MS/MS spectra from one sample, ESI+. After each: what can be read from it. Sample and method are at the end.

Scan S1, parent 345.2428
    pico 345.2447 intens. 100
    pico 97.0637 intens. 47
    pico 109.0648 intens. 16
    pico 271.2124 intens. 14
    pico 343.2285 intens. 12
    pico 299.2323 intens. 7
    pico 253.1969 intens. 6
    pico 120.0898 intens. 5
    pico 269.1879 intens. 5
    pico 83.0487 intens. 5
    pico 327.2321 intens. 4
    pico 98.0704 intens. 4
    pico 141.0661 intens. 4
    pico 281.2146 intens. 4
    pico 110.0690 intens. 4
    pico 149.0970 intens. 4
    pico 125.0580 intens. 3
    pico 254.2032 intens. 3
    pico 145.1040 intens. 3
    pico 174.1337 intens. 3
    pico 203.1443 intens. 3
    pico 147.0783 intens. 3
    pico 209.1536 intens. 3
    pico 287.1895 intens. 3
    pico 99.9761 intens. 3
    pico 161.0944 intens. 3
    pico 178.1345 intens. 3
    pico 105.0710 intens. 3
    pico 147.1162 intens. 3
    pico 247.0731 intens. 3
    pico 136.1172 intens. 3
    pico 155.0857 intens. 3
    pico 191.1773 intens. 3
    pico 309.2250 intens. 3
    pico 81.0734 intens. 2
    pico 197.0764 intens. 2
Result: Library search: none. Formula: undetermined. By mass alone: 155.0857 C12H11+, 147.1162 C11H15+, 141.0661 C6H9N2O2+, 109.0648 C7H9O+, 98.0704 C4H8N3+. It comes off at 5.3 min.

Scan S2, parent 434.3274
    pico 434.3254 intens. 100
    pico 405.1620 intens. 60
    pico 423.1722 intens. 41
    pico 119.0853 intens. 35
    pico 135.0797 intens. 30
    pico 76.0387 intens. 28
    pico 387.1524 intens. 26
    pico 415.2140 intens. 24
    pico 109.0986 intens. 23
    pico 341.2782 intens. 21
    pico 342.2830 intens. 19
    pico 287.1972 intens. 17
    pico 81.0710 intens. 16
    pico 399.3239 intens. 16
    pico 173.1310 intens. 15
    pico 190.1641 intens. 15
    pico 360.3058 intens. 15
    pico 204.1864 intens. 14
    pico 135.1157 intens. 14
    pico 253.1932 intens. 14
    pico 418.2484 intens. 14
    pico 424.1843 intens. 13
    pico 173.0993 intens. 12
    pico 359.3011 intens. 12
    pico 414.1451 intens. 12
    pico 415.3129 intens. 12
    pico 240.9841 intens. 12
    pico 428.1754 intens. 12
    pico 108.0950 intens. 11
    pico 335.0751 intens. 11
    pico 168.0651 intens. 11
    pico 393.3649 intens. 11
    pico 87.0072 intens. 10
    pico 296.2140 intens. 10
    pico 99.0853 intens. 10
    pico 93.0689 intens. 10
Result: Ion formula C26H44NO4+; adduct and structure open. This scan alone may not settle the call. Some main peaks are unassigned, so the spectrum may be mixed. It comes off at 5.2 min.

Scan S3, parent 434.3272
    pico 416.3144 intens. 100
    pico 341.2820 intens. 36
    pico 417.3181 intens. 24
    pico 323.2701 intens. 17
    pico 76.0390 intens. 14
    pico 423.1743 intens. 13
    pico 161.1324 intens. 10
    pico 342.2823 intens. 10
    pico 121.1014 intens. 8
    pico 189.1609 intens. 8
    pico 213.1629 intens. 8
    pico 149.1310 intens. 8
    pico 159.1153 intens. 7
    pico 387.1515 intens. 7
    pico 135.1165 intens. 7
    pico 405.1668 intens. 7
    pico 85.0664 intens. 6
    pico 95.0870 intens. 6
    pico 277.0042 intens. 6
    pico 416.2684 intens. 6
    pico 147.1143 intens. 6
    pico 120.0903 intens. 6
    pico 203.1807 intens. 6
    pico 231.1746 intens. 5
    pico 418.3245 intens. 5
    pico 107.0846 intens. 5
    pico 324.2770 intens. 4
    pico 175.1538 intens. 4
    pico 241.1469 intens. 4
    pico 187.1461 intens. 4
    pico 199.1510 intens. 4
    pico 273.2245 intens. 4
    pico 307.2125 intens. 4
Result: [M+H]+ of C26H43NO4; probably Glycolithocholic acid, CC(CCC(=O)NCC(=O)O)C1CCC2C3CCC4CC(O)CCC4(C)C3CCC12C or a near isomer. This scan alone may not settle the call. Confidence 0.83. It comes off at 5.2 min.
Fragment ions: 76.0390 C2H6NO2+ | 107.0846 C8H11+ | 121.1014 C9H13+ | 135.1165 C10H15+ | 161.1324 C12H17+ | 213.1629 C16H21+ | 231.1746 C16H23O+ | 341.2820 C24H37O+ (C2H7NO3 lost) | 416.3144 C26H42NO3+ (H2O lost)
Possible structures for C26H43NO4 [M+H]+ (probability): Glycolithocholic acid, CC(CCC(=O)NCC(=O)O)C1CCC2C3CCC4CC(O)CCC4(C)C3CCC12C, p=32% | something else, p=68%

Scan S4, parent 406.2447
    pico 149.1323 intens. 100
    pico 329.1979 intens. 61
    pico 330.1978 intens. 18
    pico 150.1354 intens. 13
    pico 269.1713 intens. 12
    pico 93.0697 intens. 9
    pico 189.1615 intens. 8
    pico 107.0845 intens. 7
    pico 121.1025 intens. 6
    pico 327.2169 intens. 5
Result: Ion formula probably C19H36NO8+. This scan alone may not settle the call. It comes off at 5.2 min.

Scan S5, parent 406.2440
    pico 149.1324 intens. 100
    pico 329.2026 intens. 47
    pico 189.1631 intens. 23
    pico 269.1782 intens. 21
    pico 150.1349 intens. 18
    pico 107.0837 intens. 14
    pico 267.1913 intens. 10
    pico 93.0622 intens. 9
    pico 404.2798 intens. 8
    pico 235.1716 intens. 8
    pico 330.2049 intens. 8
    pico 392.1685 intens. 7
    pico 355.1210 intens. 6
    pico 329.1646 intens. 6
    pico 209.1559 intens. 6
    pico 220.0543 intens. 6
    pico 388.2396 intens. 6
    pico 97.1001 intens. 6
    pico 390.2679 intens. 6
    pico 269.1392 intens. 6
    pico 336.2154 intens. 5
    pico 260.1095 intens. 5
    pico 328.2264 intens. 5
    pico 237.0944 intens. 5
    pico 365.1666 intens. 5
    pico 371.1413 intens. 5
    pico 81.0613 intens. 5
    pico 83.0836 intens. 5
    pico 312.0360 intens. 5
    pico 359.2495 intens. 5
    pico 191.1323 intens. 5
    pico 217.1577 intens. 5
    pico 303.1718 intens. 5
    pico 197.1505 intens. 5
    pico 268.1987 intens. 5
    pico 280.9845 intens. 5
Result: Ion formula probably C19H36NO8+. This scan alone may not settle the call. Confidence 0.80. It comes off at 5.2 min.
Fragment ions: 97.1001 C7H13+ | 149.1324 C11H17+ | 189.1631 C14H21+ | 217.1577 C15H21O+ | 269.1782 C18H23NO+•

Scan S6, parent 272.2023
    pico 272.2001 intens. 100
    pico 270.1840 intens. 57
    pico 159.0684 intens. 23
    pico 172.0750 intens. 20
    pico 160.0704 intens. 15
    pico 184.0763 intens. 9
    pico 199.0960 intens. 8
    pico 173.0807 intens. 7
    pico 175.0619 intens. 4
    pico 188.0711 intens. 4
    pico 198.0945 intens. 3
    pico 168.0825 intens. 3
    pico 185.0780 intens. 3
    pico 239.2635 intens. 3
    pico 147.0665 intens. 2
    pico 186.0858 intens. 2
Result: Likely calcium adduct ion: CaC14H32O2+. Confidence 0.66. It comes off at 5.2 min.

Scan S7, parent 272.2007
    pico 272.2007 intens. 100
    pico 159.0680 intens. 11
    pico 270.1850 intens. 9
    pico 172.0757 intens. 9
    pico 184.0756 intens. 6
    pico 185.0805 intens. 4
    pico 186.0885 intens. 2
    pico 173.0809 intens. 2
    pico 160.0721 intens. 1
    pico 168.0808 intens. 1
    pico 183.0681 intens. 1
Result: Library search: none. Candidate ion formulas, none certain: C18H26NO+, score 0.87. If right, neutral C18H25NO, [M+H]+. It comes off at 5.3 min.

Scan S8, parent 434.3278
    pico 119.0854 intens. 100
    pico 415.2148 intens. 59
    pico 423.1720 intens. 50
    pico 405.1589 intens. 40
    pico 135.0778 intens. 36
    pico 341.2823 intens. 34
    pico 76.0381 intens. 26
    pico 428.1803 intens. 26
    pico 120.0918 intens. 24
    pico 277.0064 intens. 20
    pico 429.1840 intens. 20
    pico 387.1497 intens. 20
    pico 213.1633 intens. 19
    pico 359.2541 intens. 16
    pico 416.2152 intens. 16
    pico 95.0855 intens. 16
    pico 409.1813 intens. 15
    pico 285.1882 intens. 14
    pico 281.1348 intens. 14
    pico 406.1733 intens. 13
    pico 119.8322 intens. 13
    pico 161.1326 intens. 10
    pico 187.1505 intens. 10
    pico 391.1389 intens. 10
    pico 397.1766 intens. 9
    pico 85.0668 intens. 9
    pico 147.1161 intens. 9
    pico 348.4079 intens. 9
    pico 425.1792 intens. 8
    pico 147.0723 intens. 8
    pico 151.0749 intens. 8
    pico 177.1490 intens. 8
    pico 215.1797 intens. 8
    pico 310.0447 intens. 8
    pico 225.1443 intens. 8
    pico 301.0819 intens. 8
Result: Ion formula probably C26H44NO4+. This scan alone may not settle the call. Some main peaks are unassigned, so the spectrum may be mixed. It comes off at 5.2 min.

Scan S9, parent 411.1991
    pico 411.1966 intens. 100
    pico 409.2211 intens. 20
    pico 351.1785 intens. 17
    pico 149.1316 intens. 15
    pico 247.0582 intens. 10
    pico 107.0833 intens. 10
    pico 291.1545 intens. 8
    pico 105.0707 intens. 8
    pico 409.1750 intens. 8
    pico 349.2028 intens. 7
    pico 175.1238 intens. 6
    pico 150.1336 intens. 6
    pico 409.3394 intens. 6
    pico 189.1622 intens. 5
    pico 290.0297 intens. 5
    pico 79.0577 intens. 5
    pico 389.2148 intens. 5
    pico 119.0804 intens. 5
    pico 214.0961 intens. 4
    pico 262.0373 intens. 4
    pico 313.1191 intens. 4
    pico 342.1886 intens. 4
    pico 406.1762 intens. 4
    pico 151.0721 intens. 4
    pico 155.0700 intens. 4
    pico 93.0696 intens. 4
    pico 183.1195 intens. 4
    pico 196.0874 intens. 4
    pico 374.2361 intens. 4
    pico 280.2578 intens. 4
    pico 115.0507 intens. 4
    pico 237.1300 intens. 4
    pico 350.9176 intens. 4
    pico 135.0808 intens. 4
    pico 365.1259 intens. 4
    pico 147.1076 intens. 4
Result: Ion formula C19H32NaO8+; adduct and structure open. This scan alone may not settle the call. It comes off at 5.2 min.

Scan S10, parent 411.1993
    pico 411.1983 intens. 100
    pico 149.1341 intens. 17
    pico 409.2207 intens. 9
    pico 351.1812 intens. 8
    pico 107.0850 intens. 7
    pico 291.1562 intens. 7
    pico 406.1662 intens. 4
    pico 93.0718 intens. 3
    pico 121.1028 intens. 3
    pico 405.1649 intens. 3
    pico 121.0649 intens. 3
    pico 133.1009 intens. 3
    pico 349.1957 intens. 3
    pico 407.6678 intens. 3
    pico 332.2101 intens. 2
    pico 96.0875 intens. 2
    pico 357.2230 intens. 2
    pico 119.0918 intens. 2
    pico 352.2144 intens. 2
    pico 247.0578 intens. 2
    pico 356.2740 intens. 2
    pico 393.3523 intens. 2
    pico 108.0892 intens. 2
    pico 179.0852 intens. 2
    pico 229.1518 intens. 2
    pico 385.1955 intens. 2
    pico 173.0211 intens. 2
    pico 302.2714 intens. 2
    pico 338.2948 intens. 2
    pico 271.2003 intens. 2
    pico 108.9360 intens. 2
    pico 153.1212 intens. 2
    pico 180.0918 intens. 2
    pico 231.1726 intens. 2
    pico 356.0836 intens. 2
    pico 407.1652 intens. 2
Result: Ion formula C19H32NaO8+; adduct and structure open. This scan alone may not settle the call. It comes off at 5.2 min.

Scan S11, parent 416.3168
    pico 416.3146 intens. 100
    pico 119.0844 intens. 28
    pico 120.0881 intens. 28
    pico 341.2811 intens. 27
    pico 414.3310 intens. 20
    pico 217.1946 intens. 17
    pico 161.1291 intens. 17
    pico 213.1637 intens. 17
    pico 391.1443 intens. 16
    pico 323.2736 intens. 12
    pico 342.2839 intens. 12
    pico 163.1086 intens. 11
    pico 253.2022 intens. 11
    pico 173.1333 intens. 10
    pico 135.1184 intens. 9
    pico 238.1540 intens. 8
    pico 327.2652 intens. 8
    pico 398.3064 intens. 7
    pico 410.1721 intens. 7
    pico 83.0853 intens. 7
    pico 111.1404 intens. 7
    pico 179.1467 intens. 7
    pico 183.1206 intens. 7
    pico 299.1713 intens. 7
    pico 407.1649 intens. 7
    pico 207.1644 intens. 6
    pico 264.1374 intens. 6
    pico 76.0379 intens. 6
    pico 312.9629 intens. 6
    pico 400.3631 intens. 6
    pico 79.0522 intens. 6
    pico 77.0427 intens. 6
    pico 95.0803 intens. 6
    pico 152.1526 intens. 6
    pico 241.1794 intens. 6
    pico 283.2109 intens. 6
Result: Ion formula C26H42NO3+; adduct and structure open. This scan alone may not settle the call. It comes off at 5.2 min.

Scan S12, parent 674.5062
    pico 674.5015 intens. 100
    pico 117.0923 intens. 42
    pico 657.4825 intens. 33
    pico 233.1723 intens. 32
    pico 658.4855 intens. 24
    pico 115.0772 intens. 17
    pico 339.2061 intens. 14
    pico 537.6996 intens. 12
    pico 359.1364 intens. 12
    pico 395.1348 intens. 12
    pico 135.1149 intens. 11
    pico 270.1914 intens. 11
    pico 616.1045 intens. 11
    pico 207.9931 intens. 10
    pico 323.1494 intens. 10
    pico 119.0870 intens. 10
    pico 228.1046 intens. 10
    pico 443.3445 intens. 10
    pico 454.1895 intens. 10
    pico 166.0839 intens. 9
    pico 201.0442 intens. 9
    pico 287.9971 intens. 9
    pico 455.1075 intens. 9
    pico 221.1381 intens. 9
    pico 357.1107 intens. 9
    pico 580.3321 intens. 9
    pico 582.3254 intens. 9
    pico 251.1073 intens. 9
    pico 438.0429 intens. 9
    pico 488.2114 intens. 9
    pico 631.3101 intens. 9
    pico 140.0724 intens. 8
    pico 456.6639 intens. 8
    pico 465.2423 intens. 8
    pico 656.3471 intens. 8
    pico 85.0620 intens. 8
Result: Ion formula probably C33H72NO12+. This scan alone may not settle the call. It comes off at 5.3 min.

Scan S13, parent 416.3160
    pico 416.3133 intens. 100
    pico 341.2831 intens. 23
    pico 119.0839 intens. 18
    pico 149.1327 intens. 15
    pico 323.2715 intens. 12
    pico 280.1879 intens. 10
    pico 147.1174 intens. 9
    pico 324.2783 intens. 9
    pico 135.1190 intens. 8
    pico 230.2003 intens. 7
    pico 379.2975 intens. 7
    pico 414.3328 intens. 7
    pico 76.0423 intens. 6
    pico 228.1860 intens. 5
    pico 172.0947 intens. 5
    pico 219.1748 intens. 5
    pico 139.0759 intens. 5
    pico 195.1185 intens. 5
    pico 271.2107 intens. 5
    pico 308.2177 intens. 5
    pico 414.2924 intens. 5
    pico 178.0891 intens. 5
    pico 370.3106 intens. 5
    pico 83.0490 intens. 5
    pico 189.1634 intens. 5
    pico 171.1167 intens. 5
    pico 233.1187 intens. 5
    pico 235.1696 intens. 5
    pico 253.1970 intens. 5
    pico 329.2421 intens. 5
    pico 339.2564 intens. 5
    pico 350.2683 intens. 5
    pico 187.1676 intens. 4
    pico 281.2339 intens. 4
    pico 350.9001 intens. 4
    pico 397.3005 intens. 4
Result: Ion formula C26H42NO3+; adduct and structure open. It comes off at 5.3 min.

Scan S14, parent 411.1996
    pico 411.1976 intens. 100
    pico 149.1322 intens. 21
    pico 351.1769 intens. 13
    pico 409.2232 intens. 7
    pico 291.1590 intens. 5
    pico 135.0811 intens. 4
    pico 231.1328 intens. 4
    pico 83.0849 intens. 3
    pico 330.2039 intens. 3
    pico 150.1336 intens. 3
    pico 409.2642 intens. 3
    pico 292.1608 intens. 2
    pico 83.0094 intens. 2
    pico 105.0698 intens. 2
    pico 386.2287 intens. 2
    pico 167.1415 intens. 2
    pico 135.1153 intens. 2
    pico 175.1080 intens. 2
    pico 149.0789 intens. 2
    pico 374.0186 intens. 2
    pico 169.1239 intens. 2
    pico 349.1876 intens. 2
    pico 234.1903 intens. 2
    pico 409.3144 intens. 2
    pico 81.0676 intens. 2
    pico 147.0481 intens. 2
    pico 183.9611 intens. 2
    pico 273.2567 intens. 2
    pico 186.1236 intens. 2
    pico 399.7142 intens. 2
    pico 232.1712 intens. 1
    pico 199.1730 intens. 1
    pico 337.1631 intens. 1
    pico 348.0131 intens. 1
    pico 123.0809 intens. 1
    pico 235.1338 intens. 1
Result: Ion formula C19H32NaO8+; adduct and structure open. This scan alone may not settle the call. Confidence 0.93. It comes off at 5.2 min.
Fragment ions: 83.0094 C2H4NaO2+ | 83.0849 C6H11+ | 105.0698 C8H9+ | 123.0809 C8H11O+ | 135.0811 C9H11O+ | 149.1322 C11H17+ | 291.1590 C17H23O4+ | 337.1631 C18H25O6+ (CH7NaO2 lost) | 351.1769 C17H28NaO6+ (C2H4O2 lost) | 411.1976 C19H32NaO8+ (precursor)

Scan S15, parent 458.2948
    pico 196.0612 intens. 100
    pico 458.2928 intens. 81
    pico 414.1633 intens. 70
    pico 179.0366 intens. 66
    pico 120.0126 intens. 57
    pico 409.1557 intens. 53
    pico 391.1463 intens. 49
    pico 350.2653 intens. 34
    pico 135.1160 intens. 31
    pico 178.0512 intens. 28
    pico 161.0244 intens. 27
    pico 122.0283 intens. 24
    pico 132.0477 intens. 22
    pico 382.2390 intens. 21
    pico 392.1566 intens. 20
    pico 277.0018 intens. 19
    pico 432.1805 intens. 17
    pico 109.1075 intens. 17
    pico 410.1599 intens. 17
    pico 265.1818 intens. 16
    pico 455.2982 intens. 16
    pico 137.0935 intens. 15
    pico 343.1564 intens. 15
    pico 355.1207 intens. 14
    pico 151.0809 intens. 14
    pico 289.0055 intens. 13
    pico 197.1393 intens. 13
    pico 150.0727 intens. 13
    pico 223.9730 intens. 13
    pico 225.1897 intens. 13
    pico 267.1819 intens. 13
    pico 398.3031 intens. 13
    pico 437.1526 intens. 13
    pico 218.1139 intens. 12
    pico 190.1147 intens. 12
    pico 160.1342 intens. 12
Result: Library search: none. Formula: undetermined. By mass alone: 135.1160 C10H15+. It comes off at 5.1 min.

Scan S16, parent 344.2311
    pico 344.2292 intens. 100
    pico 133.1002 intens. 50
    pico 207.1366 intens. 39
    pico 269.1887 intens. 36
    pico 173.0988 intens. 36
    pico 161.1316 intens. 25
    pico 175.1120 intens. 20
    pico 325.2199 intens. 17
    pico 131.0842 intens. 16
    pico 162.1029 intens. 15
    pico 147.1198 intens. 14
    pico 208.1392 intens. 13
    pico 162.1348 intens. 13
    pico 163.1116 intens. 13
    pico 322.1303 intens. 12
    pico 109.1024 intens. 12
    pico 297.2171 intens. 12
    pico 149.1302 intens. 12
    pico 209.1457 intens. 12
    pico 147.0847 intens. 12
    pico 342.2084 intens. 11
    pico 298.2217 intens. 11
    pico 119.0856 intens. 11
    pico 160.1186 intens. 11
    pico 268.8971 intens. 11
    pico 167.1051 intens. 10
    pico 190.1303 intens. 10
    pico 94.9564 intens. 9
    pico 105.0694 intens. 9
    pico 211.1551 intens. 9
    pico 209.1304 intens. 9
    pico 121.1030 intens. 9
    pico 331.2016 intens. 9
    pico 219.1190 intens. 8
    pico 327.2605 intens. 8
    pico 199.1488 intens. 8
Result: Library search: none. Formula: undetermined. By mass alone: 163.1116 C11H15O+, 161.1316 C12H17+, 119.0856 C9H11+, 105.0694 C8H9+. It comes off at 5.1 min.

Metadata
Organism or sample type: Homo sapiens
Acquired on: maXis
Study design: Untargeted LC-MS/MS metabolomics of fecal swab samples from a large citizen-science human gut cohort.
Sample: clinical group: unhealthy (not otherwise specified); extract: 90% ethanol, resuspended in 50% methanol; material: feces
Project: AmericanGut3K dataset
Keywords: Fecal
Repository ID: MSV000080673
